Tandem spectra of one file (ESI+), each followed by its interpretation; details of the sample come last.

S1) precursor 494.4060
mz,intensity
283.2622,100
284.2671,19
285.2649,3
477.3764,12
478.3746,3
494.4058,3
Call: The ion is C26H56NO7+. Much of the strong signal is not assigned to this ion. Retention 454 s.

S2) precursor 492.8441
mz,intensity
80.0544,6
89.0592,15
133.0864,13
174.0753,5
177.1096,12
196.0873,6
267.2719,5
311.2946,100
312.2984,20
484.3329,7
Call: Low-mass fragments fit 133.0864 C6H13O3+, 89.0592 C4H9O2+. Commonly read as 89.0592 (polyethylene glycol unit), though other structures fit. Formula: undetermined. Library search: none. Retention 476 s.

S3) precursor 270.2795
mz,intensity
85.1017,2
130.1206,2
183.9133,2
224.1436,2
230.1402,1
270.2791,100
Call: The ion is C17H36NO+. Retention 457 s.

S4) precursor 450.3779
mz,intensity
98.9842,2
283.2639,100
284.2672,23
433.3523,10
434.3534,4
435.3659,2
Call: The ion is C24H52NO6+. Much of the strong signal is not assigned to this ion. Retention 458 s.

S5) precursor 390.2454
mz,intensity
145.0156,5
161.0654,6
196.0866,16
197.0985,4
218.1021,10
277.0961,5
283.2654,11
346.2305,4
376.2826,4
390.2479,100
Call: Tentative composition C23H36NO2S+. A better scan would help confirm this. Retention 449 s.

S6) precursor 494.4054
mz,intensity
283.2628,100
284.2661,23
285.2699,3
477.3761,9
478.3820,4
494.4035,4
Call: The ion is C26H56NO7+. Much of the strong signal is not assigned to this ion. Retention 456 s.

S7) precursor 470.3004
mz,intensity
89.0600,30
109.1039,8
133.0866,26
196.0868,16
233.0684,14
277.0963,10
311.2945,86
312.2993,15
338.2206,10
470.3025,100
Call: Low-mass fragments fit 133.0866 C6H13O3+, 89.0600 C4H9O2+. Commonly read as 133.0866 (polyethylene glycol unit), 89.0600 (polyethylene glycol unit), though other structures fit. Formula: undetermined. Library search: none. Retention 477 s.

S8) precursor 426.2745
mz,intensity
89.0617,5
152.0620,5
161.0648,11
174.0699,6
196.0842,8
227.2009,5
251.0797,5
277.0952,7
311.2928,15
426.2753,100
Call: Formula: undetermined. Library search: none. Retention 481 s.

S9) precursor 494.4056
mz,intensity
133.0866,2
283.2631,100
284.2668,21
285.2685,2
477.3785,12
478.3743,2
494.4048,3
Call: The ion is C26H56NO7+. Much of the strong signal is not assigned to this ion. Retention 456 s.

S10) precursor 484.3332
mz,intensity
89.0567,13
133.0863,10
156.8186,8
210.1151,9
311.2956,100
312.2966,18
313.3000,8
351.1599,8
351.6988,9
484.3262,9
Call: Low-mass fragments fit 133.0863 C6H13O3+. Formula: undetermined. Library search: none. Retention 477 s.

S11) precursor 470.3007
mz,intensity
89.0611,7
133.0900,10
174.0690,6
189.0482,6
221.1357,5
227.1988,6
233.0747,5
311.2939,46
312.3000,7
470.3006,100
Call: Formula: undetermined. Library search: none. Retention 478 s.

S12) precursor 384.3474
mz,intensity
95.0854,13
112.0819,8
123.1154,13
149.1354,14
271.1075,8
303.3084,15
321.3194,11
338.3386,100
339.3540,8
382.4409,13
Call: The ion is C23H46NO3+. Retention 463 s.

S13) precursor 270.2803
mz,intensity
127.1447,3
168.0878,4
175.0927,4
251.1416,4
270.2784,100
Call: The ion is C17H36NO+. A better scan would help confirm this. Retention 487 s.

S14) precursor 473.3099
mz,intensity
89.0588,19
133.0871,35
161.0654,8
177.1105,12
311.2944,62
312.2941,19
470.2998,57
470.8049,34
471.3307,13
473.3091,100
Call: Tentative composition C25H45O8+. A better scan would help confirm this. Retention 478 s.

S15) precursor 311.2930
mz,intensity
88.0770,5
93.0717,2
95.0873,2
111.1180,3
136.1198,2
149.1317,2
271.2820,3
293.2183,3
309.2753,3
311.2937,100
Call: The ion is C20H39O2+. A better scan would help confirm this. Retention 482 s.

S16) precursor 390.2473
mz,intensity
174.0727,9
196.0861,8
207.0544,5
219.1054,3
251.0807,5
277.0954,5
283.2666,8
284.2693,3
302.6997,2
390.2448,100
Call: Tentative composition C23H36NO2S+. A better scan would help confirm this. Retention 448 s.

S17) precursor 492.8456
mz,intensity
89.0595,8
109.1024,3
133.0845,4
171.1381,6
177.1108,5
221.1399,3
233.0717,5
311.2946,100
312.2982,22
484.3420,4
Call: Low-mass fragments fit 171.1381 C10H19O2+, 89.0595 C4H9O2+. Formula: undetermined. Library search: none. Retention 475 s.

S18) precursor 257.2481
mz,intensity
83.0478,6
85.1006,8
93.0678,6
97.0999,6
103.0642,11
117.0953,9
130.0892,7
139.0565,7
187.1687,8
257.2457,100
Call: Ion C16H33O2+, likely [M+H]+ of C16H32O2; structure open. Retention 455 s.

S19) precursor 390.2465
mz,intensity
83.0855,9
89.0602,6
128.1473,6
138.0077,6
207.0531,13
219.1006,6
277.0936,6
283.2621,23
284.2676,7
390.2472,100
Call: Tentative composition C23H36NO2S+. A better scan would help confirm this. Retention 446 s.

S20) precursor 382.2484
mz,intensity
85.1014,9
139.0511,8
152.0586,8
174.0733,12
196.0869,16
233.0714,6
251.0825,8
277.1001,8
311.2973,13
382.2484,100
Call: Low-mass fragments fit 85.1014 C6H13+. Formula: undetermined. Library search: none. Retention 481 s.

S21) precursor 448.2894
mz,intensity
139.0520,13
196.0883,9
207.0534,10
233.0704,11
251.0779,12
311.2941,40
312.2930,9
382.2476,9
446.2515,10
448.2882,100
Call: Formula: undetermined. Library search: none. Retention 480 s.

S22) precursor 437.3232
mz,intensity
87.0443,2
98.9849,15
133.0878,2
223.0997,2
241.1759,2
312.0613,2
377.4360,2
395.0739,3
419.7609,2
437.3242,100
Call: Tentative composition C24H46NaO5+. Another ion of the same compound would help confirm this. Retention 464 s.

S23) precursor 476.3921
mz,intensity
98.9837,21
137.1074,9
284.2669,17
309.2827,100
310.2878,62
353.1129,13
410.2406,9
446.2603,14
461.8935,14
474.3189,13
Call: Tentative composition C26H54NO6+. A better scan would help confirm this. Much of the strong signal is not assigned to this ion. Retention 465 s.

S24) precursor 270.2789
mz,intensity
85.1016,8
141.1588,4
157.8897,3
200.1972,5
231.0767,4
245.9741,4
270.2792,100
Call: Tentative composition C17H36NO+. Retention 486 s.

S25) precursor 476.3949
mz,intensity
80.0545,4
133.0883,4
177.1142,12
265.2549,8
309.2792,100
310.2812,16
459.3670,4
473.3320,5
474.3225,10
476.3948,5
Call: Tentative composition C26H54NO6+. Much of the strong signal is not assigned to this ion. Retention 463 s.

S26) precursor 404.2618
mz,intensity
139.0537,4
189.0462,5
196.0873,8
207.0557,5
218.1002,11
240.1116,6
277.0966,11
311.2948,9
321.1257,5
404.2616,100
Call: Formula: undetermined. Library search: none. Retention 480 s.

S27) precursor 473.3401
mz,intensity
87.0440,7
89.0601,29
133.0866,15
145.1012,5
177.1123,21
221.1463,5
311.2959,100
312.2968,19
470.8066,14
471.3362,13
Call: Low-mass fragments fit 145.1012 C11H13+, 133.0866 C6H13O3+, 89.0601 C4H9O2+, 87.0440 C4H7O2+. Commonly read as 89.0601 (polyethylene glycol unit), though other structures fit. Formula: undetermined. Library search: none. Retention 475 s.

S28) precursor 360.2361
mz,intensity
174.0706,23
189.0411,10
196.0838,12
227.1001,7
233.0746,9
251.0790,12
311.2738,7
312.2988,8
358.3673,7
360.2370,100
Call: Formula: undetermined. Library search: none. Retention 483 s.

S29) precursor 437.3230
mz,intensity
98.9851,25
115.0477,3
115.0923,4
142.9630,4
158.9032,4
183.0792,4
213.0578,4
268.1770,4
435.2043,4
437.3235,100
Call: Tentative composition C24H46NaO5+. Another ion of the same compound would help confirm this. Retention 463 s.

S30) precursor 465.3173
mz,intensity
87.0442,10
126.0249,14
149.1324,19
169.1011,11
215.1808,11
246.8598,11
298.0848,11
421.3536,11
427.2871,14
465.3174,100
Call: Tentative composition C25H46NaO6+. A better scan would help confirm this. Retention 464 s.

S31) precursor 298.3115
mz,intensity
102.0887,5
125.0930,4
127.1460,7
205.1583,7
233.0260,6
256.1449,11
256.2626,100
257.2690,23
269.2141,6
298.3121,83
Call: Ranked ion formulas (unconfirmed): C19H40NO+ (score 0.14, explains 31%). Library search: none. Retention 474 s.

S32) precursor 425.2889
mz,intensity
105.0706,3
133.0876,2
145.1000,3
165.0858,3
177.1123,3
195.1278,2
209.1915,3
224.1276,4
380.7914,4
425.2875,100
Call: Tentative composition C24H41O6+. A better scan would help confirm this. Retention 451 s.

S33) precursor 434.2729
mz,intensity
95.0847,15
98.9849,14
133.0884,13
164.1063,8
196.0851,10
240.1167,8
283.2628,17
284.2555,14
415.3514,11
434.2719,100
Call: Low-mass fragments fit 95.0847 C7H11+. Formula: undetermined. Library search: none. Retention 446 s.

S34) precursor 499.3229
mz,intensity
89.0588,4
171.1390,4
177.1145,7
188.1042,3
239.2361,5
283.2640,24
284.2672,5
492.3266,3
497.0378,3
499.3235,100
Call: Tentative composition C29H48NaO3S+. Another ion of the same compound would help confirm this. Estimated probability 0.69. Retention 445 s.
Peak formulas, by exact mass: 239.2361 C16H31O+; 283.2640 C18H35O2+; 499.3235 precursor

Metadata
Organism or sample type: Homo sapiens
Mass spectrometer: maXis
Study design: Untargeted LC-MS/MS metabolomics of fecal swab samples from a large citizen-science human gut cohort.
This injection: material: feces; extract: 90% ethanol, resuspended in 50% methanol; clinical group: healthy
Data set: AmericanGut3K dataset
